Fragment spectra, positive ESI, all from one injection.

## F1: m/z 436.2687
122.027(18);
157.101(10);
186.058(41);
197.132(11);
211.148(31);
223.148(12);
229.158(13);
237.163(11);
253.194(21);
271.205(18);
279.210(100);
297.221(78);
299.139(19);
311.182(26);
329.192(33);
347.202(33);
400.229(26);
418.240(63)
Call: Best ion formula, uncertain: C24H38NO6+. Estimated probability 0.63. Retention time: 664 s.
Peak formulas, by exact mass: 297.221 C21H29O+ loss of C3H9NO5; 279.210 C21H27+ loss of C3H11NO6; 271.205 C19H27O+ loss of C5H11NO5; 253.194 C19H25+ loss of C5H13NO6; 237.163 C18H21+ loss of C6H17NO6; 229.158 C16H21O+; 223.148 C17H19+; 211.148 C16H19+; 197.132 C15H17+; 157.101 C12H13+

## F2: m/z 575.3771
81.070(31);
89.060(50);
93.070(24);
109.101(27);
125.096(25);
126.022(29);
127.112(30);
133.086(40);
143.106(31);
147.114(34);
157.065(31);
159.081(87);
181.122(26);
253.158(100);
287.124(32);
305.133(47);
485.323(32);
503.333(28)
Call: Low-mass fragments fit 143.106 C8H15O2+, 133.086 C6H13O3+, 127.112 C8H15O+, 125.096 C8H13O+, 109.101 C8H13+, 93.070 C7H9+, 89.060 C4H9O2+, 81.070 C6H9+. Commonly read as 133.086 (polyethylene glycol unit), 89.060 (polyethylene glycol unit), though other structures fit. No confident formula. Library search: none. Retention time: 669 s.

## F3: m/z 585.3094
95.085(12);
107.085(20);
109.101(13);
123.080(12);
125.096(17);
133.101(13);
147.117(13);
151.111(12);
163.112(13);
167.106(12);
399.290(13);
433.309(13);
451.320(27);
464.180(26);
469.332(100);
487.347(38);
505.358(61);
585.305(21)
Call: Low-mass fragments fit 163.112 C11H15O+, 151.111 C10H15O+, 147.117 C11H15+, 133.101 C10H13+, 125.096 C8H13O+, 123.080 C8H11O+, 109.101 C8H13+, 107.085 C8H11+, 95.085 C7H11+. No confident formula. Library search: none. Retention time: 660 s.

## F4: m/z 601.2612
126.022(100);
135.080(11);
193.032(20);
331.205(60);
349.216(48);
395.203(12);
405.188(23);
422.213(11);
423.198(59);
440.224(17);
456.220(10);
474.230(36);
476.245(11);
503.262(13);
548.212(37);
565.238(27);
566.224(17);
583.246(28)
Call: Neutral losses: H2O + NH3 to 566.224. Low-mass fragments fit 135.080 C9H11O+. No confident formula. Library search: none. Retention time: 673 s.

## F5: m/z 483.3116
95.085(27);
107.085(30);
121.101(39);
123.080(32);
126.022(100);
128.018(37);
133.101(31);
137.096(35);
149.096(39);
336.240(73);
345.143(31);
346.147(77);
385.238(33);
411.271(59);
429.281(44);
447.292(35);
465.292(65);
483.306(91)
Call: Neutral losses: 3 H2O to 429.281. Low-mass fragments fit 149.096 C10H13O+, 137.096 C9H13O+, 133.101 C10H13+, 123.080 C8H11O+, 121.101 C9H13+, 107.085 C8H11+, 95.085 C7H11+. No confident formula. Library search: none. Retention time: 674 s.

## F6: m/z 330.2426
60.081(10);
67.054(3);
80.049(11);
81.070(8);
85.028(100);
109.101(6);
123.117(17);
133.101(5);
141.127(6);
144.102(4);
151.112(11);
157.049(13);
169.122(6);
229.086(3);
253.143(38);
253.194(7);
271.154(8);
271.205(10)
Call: Best ion formula, uncertain: C21H32NO2+. Estimated probability 0.70. Retention time: 662 s.
Peak formulas, by exact mass: 271.205 C19H27O+ loss of C2H5NO; 253.194 C19H25+ loss of C2H7NO2; 169.122 C10H17O2+ loss of C11H15N; 151.112 C10H15O+ loss of C11H17NO; 144.102 C7H14NO2+ loss of C14H18; 141.127 C9H17O+ loss of C12H15NO; 133.101 C10H13+ loss of C11H19NO2; 123.117 C9H15+; 109.101 C8H13+; 85.028 C4H5O2+; 81.070 C6H9+; 80.049 C5H6N+; 60.081 C3H10N+

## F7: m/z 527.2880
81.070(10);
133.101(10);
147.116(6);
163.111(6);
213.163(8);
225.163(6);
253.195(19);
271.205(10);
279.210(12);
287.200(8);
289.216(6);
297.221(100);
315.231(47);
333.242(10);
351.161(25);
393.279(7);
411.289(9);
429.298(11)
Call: Low-mass fragments fit 163.111 C11H15O+, 147.116 C11H15+, 133.101 C10H13+, 81.070 C6H9+. Tentative formulas, best first: C25H43N4O6S+ (100% of fragment height). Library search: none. Retention time: 674 s.

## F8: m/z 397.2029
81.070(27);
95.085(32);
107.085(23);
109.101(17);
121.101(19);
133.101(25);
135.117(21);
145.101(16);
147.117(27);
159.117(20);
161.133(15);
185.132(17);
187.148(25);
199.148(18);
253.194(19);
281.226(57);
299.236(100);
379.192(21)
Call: C21H33O5S+; most likely C21H32O5S as [M+H]+. No structure assigned. Likely class: Steroids and steroid derivatives. Estimated probability 0.82. Retention time: 665 s.
Candidates for C21H32O5S [M+H]+, with the chance of each: 9% CC(=O)C1=CCC2C3CCC4CC(OS(=O)(=O)O)CCC4(C)C3CCC12C (in silico); 3% CC(=O)C1CCC2C3CC=C4CCCC(OS(=O)(=O)O)C4(C)C3CCC12C; 88% other
Peak formulas, by exact mass: 379.192 C21H31O4S+ loss of H2O; 299.236 C21H31O+ loss of H2O4S; 253.194 C19H25+ loss of C2H8O5S; 199.148 C15H19+ loss of C6H14O5S; 187.148 C14H19+; 185.132 C14H17+; 161.133 C12H17+; 159.117 C12H15+; 147.117 C11H15+; 145.101 C11H13+; 135.117 C10H15+; 133.101 C10H13+; 121.101 C9H13+; 109.101 C8H13+; 107.085 C8H11+; 95.085 C7H11+; 81.070 C6H9+

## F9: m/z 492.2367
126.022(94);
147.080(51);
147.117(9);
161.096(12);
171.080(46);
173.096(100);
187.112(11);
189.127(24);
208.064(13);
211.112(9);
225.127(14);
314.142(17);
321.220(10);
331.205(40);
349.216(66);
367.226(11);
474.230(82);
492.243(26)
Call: Low-mass fragments fit 147.117 C11H15+. No confident formula. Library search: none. Retention time: 665 s.

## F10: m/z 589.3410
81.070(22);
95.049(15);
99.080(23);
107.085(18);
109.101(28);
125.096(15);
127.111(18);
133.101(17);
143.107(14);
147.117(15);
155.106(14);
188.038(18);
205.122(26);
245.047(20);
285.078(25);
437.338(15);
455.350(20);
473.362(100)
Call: Low-mass fragments fit 155.106 C9H15O2+, 147.117 C11H15+, 143.107 C8H15O2+, 133.101 C10H13+, 127.111 C8H15O+, 125.096 C8H13O+, 109.101 C8H13+, 107.085 C8H11+, 99.080 C6H11O+, 95.049 C6H7O+, 81.070 C6H9+. No confident formula. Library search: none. Retention time: 666 s.

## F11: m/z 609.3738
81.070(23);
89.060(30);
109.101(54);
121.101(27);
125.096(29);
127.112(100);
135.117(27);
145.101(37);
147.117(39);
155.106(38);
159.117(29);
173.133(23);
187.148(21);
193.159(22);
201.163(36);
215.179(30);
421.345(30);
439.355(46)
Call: Low-mass fragments fit 159.117 C12H15+, 155.106 C9H15O2+, 147.117 C11H15+, 145.101 C11H13+, 135.117 C10H15+, 127.112 C8H15O+, 125.096 C8H13O+, 121.101 C9H13+, 109.101 C8H13+, 89.060 C4H9O2+, 81.070 C6H9+. Commonly read as 89.060 (polyethylene glycol unit), though other structures fit. Tentative formulas, best first: C32H53N2O9+ (96% of fragment height). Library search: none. Retention time: 666 s.

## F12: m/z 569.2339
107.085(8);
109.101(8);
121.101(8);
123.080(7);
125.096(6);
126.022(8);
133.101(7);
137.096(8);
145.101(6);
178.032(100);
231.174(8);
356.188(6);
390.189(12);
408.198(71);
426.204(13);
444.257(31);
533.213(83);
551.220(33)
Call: Neutral losses: 2 H2O to 533.213. Low-mass fragments fit 145.101 C11H13+, 137.096 C9H13O+, 133.101 C10H13+, 125.096 C8H13O+, 123.080 C8H11O+, 121.101 C9H13+, 109.101 C8H13+, 107.085 C8H11+. No confident formula. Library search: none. Retention time: 663 s.

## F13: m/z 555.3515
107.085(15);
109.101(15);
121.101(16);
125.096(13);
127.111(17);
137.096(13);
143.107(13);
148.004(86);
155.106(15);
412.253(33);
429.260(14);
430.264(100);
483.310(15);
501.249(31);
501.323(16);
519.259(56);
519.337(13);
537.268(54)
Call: Low-mass fragments fit 155.106 C9H15O2+, 143.107 C8H15O2+, 137.096 C9H13O+, 127.111 C8H15O+, 125.096 C8H13O+, 121.101 C9H13+, 109.101 C8H13+, 107.085 C8H11+. No confident formula. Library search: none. Retention time: 665 s.

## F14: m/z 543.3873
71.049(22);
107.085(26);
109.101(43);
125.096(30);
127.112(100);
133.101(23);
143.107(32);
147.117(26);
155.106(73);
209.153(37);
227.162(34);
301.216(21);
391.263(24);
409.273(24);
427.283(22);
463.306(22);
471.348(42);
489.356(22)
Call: Best ion formula, uncertain: C30H55O8+. Estimated probability 0.57. Retention time: 671 s.
Peak formulas, by exact mass: 489.356 C30H49O5+ loss of 3 H2O; 471.348 C30H47O4+ loss of H8O4; 463.306 C27H43O6+ loss of C3H12O2; 427.283 C27H39O4+ loss of C3H16O4; 209.153 C13H21O2+; 155.106 C9H15O2+; 147.117 C11H15+; 143.107 C8H15O2+; 133.101 C10H13+; 127.112 C8H15O+; 125.096 C8H13O+; 109.101 C8H13+; 107.085 C8H11+; 71.049 C4H7O+

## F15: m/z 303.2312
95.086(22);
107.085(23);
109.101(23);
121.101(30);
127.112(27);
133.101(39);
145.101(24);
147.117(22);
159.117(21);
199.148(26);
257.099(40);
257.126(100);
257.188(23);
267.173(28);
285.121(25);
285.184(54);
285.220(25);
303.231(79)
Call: Composition C20H31O2+; not identified further. Estimated probability 1.00. Retention time: 660 s.
Candidates for C20H30O2 [M+H]+, with the chance of each: 10% Norethandrolone, CCC1(O)CCC2C3CCC4=CC(=O)CCC4C3CCC21C; 6% Mibolerone, CC1CC2=CC(=O)CCC2C2CCC3(C)C(CCC3(C)O)C12; 84% other
Peak formulas, by exact mass: 303.231 C20H31O2+ (precursor); 285.220 C20H29O+ loss of H2O; 199.148 C15H19+ loss of C5H12O2; 159.117 C12H15+ loss of C8H16O2; 147.117 C11H15+ loss of C9H16O2; 145.101 C11H13+ loss of C9H18O2; 133.101 C10H13+ loss of C10H18O2; 127.112 C8H15O+ loss of C12H16O; 121.101 C9H13+ loss of C11H18O2; 109.101 C8H13+ loss of C12H18O2; 107.085 C8H11+ loss of C12H20O2; 95.086 C7H11+

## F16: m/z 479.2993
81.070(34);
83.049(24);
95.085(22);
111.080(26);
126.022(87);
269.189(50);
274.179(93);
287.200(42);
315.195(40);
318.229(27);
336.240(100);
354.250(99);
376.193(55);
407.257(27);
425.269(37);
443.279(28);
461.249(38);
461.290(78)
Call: Best ion formula, uncertain: C27H43O7+. Estimated probability 0.85. Retention time: 668 s.
Peak formulas, by exact mass: 461.290 C27H41O6+ loss of H2O; 443.279 C27H39O5+ loss of 2 H2O; 425.269 C27H37O4+ loss of 3 H2O; 407.257 C27H35O3+ loss of H8O4; 315.195 C20H27O3+ loss of C7H16O4; 287.200 C19H27O2+ loss of C8H16O5; 269.189 C19H25O+; 111.080 C7H11O+; 95.085 C7H11+; 83.049 C5H7O+; 81.070 C6H9+

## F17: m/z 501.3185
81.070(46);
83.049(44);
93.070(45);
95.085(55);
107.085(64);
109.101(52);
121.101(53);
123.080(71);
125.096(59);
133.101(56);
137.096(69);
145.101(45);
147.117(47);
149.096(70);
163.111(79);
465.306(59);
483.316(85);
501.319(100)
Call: Best ion formula, uncertain: C30H45O6+. This scan alone may not settle the call. Estimated probability 0.76. Retention time: 674 s.
Peak formulas, by exact mass: 501.319 C30H45O6+ (precursor); 163.111 C11H15O+; 149.096 C10H13O+; 147.117 C11H15+; 145.101 C11H13+; 137.096 C9H13O+; 133.101 C10H13+; 125.096 C8H13O+; 123.080 C8H11O+; 121.101 C9H13+; 109.101 C8H13+; 107.085 C8H11+; 95.085 C7H11+; 93.070 C7H9+; 83.049 C5H7O+; 81.070 C6H9+

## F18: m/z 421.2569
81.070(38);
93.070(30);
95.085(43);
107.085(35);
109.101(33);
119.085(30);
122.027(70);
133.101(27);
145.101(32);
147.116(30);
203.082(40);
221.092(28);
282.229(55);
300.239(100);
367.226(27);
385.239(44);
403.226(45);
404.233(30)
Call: Neutral losses: 3 H2O to 367.226. Low-mass fragments fit 147.116 C11H15+, 145.101 C11H13+, 133.101 C10H13+, 119.085 C9H11+, 109.101 C8H13+, 107.085 C8H11+, 95.085 C7H11+, 93.070 C7H9+, 81.070 C6H9+. No confident formula. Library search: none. Retention time: 668 s.

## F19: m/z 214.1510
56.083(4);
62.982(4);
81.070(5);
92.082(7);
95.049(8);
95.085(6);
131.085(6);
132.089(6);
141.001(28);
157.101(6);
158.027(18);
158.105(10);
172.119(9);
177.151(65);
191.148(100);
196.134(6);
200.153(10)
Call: No confident formula. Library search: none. Retention time: 664 s.

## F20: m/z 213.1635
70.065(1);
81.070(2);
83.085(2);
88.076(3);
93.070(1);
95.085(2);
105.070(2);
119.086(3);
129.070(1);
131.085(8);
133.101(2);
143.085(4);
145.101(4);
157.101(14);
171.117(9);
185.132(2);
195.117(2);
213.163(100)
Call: Neutral losses: C2H4 to 185.132, C3H6 to 171.117, C4H8 to 157.101, C5H8 to 145.101. Low-mass fragments fit 171.117 C13H15+, 157.101 C12H13+, 145.101 C11H13+, 143.085 C11H11+, 133.101 C10H13+, 131.085 C10H11+, 129.070 C10H9+, 119.086 C9H11+, 105.070 C8H9+, 95.085 C7H11+, 93.070 C7H9+, 83.085 C6H11+, 81.070 C6H9+. No confident formula. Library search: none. Retention time: 659 s.

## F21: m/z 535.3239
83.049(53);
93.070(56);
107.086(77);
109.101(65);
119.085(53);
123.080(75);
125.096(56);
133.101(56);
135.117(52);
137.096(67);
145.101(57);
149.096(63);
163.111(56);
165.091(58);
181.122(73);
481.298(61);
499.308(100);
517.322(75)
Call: Best ion formula, uncertain: C30H47O8+. Estimated probability 0.63. Retention time: 671 s.
Peak formulas, by exact mass: 181.122 C11H17O2+; 165.091 C10H13O2+; 163.111 C11H15O+; 149.096 C10H13O+; 145.101 C11H13+; 137.096 C9H13O+; 135.117 C10H15+; 133.101 C10H13+; 125.096 C8H13O+; 123.080 C8H11O+; 119.085 C9H11+; 109.101 C8H13+; 107.086 C8H11+; 93.070 C7H9+; 83.049 C5H7O+

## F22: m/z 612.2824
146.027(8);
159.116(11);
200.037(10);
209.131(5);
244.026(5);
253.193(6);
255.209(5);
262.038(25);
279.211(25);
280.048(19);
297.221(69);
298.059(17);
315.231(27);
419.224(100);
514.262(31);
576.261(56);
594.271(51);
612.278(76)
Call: Neutral losses: H2O to 594.271, 2 H2O to 576.261. Low-mass fragments fit 159.116 C12H15+. No confident formula. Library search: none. Retention time: 670 s.

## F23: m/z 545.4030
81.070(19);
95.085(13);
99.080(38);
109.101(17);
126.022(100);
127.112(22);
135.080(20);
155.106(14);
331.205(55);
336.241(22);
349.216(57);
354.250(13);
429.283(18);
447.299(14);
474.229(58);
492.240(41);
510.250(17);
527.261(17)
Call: Low-mass fragments fit 155.106 C9H15O2+, 135.080 C9H11O+, 127.112 C8H15O+, 109.101 C8H13+, 99.080 C6H11O+, 95.085 C7H11+, 81.070 C6H9+. No confident formula. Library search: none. Retention time: 669 s.

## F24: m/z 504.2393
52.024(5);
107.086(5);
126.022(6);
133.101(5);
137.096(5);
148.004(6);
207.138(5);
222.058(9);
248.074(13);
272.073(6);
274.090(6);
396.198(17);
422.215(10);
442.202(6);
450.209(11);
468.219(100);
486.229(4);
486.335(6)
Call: Neutral losses: 2 H2O to 468.219, 3 H2O to 450.209. Low-mass fragments fit 137.096 C9H13O+, 107.086 C8H11+. Tentative formulas, best first: C27H38NO6S+ (88% of fragment height). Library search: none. Retention time: 666 s.

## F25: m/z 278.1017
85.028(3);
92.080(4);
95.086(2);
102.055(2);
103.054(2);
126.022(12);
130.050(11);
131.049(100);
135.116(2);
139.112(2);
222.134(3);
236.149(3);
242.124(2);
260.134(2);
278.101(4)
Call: Tentatively 2-[[(E)-3-phenylprop-2-enoyl]amino]pentanedioic acid, O=C(O)CCC(NC(=O)C=Cc1ccccc1)C(=O)O (C14H15NO5, [M+H]+). Likely class: Carboxylic acids and derivatives. Estimated probability 0.56. Retention time: 663 s.
Candidates for C14H15NO5 [M+H]+, with the chance of each: 56% 2-[[(E)-3-phenylprop-2-enoyl]amino]pentanedioic acid, O=C(O)CCC(NC(=O)C=Cc1ccccc1)C(=O)O; 16% 2-[(4-ethenylbenzoyl)amino]pentanedioic acid, C=Cc1ccc(C(=O)NC(CCC(=O)O)C(=O)O)cc1; 28% other
Peak formulas, by exact mass: 278.101 C14H16NO5+ (precursor); 131.049 C9H7O+ loss of C5H9NO4; 130.050 C5H8NO3+ loss of C9H8O2

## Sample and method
Species: Homo sapiens
Sample metadata: material: meconium; method: LC-MS/MS positive, data-dependent MS2 setting IE2
Data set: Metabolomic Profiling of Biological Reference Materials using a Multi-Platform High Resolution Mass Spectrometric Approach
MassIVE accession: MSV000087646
